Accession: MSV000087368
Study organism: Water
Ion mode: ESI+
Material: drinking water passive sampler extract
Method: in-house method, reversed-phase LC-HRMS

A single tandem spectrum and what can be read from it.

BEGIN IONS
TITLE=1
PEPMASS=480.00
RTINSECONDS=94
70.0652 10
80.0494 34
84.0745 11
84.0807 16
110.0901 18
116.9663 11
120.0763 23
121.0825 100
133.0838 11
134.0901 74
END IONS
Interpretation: Reads as inorganic or metal-containing ion. A better scan would help confirm this.
